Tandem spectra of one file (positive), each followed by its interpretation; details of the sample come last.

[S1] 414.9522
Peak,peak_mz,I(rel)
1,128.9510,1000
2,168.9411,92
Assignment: Likely inorganic or metal-containing ion. A better scan would help confirm this. (p = 0.78). RT = 5.5 min

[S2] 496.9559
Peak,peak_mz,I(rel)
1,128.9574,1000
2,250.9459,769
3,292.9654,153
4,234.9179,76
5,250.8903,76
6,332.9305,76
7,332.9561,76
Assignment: Likely inorganic or metal-containing ion. (p = 0.80). RT = 5.5 min

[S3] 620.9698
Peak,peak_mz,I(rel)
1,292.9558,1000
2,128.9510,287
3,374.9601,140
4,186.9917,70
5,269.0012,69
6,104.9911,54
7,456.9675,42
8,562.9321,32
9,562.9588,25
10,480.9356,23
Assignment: Likely inorganic or metal-containing ion. (p = 0.80). RT = 5.5 min

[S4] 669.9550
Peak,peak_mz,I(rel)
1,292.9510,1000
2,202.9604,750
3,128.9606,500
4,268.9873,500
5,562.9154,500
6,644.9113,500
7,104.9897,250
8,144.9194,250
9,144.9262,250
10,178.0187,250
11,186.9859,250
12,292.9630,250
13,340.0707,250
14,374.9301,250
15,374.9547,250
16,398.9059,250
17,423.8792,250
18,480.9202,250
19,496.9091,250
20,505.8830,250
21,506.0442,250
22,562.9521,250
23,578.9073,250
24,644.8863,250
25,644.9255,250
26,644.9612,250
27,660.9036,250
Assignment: Likely inorganic or metal-containing ion. (p = 0.65) The spectrum may be mixed. RT = 5.5 min

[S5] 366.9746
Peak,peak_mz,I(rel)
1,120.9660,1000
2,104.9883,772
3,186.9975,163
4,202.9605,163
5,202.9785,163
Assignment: Likely salt cluster ion: C6H12O10PNa4+. (p = 0.93). RT = 5.5 min

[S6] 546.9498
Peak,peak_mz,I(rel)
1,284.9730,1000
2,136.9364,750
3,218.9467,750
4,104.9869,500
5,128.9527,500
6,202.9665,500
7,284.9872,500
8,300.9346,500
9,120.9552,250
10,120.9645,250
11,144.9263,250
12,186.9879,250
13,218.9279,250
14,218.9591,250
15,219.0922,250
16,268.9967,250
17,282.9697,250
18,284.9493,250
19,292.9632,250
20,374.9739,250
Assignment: Likely inorganic or metal-containing ion. (p = 0.65). RT = 5.5 min

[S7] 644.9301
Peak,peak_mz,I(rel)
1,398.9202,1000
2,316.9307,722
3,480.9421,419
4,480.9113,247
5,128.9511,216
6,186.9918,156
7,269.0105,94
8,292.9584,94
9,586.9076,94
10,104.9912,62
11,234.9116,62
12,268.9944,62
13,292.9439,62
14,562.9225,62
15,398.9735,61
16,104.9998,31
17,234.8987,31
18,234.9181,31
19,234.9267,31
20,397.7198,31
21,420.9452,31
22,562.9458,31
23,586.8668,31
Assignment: Likely inorganic or metal-containing ion. (p = 0.65). RT = 5.5 min

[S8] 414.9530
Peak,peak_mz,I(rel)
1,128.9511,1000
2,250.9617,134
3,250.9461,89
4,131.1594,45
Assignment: Likely inorganic or metal-containing ion. (p = 0.65). RT = 5.5 min

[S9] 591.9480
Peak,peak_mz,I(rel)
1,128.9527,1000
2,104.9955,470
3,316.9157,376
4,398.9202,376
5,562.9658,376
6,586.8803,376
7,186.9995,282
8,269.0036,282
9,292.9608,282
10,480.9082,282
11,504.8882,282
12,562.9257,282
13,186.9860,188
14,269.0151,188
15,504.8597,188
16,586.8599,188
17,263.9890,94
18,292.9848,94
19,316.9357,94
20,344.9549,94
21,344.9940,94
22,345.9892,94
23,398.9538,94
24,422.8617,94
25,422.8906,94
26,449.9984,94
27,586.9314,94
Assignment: Likely inorganic or metal-containing ion. (p = 0.65). RT = 5.5 min

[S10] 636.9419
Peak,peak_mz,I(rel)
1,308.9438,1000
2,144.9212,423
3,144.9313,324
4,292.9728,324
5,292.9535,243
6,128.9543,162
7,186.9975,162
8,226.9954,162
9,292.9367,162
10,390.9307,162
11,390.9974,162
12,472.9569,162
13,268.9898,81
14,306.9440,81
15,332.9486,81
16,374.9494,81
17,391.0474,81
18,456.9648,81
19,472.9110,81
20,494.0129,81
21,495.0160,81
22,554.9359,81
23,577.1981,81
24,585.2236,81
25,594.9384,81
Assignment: Likely inorganic or metal-containing ion. (p = 0.65). RT = 5.5 min

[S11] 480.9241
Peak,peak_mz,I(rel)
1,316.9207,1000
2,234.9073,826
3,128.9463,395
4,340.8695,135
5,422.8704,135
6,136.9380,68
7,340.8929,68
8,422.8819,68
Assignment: Likely inorganic or metal-containing ion. A better scan would help confirm this. (p = 0.74). RT = 5.5 min

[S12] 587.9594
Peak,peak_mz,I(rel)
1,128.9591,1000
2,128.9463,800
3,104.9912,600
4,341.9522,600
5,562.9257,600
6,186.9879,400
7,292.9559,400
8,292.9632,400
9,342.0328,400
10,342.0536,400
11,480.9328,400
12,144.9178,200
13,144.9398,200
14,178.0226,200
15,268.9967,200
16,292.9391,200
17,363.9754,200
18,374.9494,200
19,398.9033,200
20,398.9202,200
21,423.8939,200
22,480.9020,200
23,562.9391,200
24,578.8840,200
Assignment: Likely inorganic or metal-containing ion. (p = 0.65) The spectrum may be mixed. RT = 5.5 min

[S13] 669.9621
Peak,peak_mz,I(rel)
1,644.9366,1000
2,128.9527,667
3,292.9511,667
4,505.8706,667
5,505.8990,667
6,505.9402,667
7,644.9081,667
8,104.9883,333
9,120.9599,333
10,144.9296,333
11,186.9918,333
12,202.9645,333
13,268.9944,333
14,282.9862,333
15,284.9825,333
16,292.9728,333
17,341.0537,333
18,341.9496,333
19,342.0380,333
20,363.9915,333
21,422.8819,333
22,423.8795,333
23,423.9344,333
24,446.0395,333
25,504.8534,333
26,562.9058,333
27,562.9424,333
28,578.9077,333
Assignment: Likely inorganic or metal-containing ion. (p = 0.65). RT = 5.5 min

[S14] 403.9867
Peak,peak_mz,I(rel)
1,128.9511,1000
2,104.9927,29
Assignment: Likely inorganic or metal-containing ion. A better scan would help confirm this. (p = 0.78). RT = 5.5 min

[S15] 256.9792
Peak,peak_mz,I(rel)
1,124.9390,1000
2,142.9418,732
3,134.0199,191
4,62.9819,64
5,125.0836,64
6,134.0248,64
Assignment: Likely inorganic or metal-containing ion. (p = 0.80). RT = 5.5 min

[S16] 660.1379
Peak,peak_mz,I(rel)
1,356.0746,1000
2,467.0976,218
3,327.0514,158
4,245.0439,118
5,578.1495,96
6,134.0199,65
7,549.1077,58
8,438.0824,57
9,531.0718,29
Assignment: Candidate ion formulas, none certain: C37H27NO9P+ (score 0.22, explains 100%). RT = 5.5 min

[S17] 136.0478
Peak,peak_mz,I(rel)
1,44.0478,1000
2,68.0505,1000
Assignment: Ion formula C4H7N3NaO+; adduct and structure open. This ion alone may not settle the call. (p = 0.98). RT = 5.6 min

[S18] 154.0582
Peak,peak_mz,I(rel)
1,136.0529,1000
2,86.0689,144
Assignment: Ion formula C4H9N3NaO2+; adduct and structure open. This ion alone may not settle the call. Some main peaks are unassigned, so the spectrum may be mixed. RT = 5.6 min

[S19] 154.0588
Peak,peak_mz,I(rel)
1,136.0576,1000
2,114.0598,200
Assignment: Ion formula C4H9N3NaO2+; adduct and structure open. This ion alone may not settle the call. Some main peaks are unassigned, so the spectrum may be mixed. RT = 5.6 min

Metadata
Sample origin: Homo sapiens
Instrument: ABI Sciex 6600 TripleTOF
Genotype: circLARP2 knockout
Strain: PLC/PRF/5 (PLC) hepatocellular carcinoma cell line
Material: Cultured cells
Run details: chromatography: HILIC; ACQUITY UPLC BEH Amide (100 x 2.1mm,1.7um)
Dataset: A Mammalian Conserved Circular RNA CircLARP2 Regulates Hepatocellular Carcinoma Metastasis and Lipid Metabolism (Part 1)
